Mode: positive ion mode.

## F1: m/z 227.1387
227.138:100[precursor] 210.141:4 163.033:4 154.072:28 153.141:13 145.022:3 136.109:3 113.071:22[C5H9N2O+] 111.089:3 110.085:26 109.077:16[C6H9N2+] 97.077:8[C5H9N2+] 96.068:14 95.061:20[C5H7N2+] 82.066:7[C5H8N+] 81.046:5 73.029:4[C3H5O2+] 70.066:7[C4H8N+] 69.070:5[C5H9+] 68.049:3[C4H6N+] 55.055:6[C4H7+] 55.021:5
-> Ion C11H19N2O3+, likely [M+H]+ of C11H18N2O3; structure open. It comes off at 9.1 min.

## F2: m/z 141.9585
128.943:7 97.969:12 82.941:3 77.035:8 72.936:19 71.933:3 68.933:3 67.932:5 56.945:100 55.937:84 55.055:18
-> Likely inorganic or metal-containing ion. It comes off at 9.2 min.

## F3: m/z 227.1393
227.140:100[precursor] 210.133:3 165.139:6[C10H17N2+ loss of CH2O3] 156.102:3[C8H14NO2+ loss of C3H5NO] 154.073:24[C7H10N2O2+•] 153.137:12 153.063:3 139.087:4[C7H11N2O+ loss of C4H8O2] 136.110:6 125.069:3 113.073:10 110.084:22 109.075:13[C6H9N2+] 97.079:7 96.068:13 95.062:13[C5H7N2+] 82.067:6 81.045:5[C4H5N2+] 73.028:3[C3H5O2+] 70.067:5 55.059:3 55.020:3
-> Ion C11H19N2O3+, likely [M+H]+ of C11H18N2O3; structure open. It comes off at 9.1 min.

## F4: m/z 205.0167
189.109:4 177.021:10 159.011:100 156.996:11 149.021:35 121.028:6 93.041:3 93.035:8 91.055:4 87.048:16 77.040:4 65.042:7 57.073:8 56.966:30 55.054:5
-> Neutral losses: CH2O2 to 159.011. Small ions: 55.054 C4H7+. Formula: undetermined. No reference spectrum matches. It comes off at 9.1 min.

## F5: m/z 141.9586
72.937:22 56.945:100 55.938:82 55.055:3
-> Likely inorganic or metal-containing ion. It comes off at 9.1 min.

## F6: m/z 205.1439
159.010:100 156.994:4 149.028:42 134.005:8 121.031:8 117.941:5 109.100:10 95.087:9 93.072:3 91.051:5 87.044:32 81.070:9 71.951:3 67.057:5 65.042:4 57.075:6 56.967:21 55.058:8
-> Tentative composition C10H21O4+. This scan alone may not settle the call. Much of the strong signal is not assigned to this ion. It comes off at 9.1 min.

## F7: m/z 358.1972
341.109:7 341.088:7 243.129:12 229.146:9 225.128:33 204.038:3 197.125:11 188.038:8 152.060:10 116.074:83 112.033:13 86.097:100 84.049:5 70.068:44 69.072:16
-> Composition C16H28N3O6+; not identified further. This scan alone may not settle the call. It comes off at 9.2 min.

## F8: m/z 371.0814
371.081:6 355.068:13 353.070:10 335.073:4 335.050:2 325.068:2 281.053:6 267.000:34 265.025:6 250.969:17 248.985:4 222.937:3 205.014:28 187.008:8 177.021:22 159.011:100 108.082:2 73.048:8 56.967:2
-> Reads as iron adduct ion (FeC18H21NO4+). It comes off at 9.1 min.

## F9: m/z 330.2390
231.170:13[C11H23N2O3+ loss of C5H9NO] 213.155:3 199.145:25[C10H19N2O2+] 185.165:7[C10H21N2O+] 171.150:76[C9H19N2O+] 143.155:2 132.101:3 86.097:8[C5H12N+] 72.083:100 55.058:12
-> Composition C16H32N3O4+; not identified further. It comes off at 9.2 min.

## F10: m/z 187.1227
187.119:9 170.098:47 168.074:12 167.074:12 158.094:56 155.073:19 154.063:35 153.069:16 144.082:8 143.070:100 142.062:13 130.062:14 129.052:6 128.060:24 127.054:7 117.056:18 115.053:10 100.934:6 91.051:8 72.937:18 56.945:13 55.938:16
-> Composition C12H15N2+; not identified further. This ion alone may not settle the call. Much of the strong signal is not assigned to this ion. It comes off at 9.2 min.

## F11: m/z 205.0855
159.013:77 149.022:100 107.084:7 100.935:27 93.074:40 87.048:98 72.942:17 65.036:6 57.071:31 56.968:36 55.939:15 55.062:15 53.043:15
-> Tentative composition C12H13O3+. Much of the strong signal is not assigned to this ion. It comes off at 9.2 min.

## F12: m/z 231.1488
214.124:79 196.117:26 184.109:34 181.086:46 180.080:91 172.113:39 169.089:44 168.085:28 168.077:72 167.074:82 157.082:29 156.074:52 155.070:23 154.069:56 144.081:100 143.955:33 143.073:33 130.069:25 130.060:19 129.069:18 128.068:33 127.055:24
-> Tentative formulas, best first: C14H19N2O+ 0.88. If right, neutral C14H18N2O, [M+H]+. Assuming C14H19N2O+: assigned ions: 214.124 C14H16NO+, 172.113 C12H14N+, 144.081 C10H10N+, 127.055 C10H7+. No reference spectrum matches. It comes off at 9.2 min.

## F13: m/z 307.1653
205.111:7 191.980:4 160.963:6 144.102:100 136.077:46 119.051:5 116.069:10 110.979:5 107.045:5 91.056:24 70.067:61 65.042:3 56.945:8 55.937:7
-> Tentative composition C16H23N2O4+. The call may need more than this one scan. It comes off at 9.2 min.

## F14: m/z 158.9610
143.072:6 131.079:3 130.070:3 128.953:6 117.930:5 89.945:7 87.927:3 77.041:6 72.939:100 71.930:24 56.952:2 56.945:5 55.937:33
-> Likely inorganic or metal-containing ion. It comes off at 9.2 min.

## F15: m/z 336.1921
194.109:9 171.110:43 166.088:26[C9H12NO2+] 147.059:8 143.118:100[C7H15N2O+] 120.082:42[C8H10N+] 84.966:4 72.082:59[C4H10N+] 55.061:3
-> Tentatively Ala-Val-Phe, CC(N)C(=O)NC(C(=O)NC(Cc1ccccc1)C(=O)O)C(C)C or a related isomer (C17H25N3O4, [M+H]+). Class: Polypeptides. It comes off at 9.1 min.
Chance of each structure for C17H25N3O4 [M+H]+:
  25% Ala-Val-Phe, CC(N)C(=O)NC(C(=O)NC(Cc1ccccc1)C(=O)O)C(C)C
  7% Val-Ala-Phe, CC(NC(=O)C(N)C(C)C)C(=O)NC(Cc1ccccc1)C(=O)O
  68% none of these

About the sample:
Source given for the study: vinegar
Instrument: Agilent 5977B,  TripleTOF5600
Material: commercial vinegar
Study: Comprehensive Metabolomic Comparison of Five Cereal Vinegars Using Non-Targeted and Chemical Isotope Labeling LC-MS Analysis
Keywords: GC-MS, LC-MS
Accession: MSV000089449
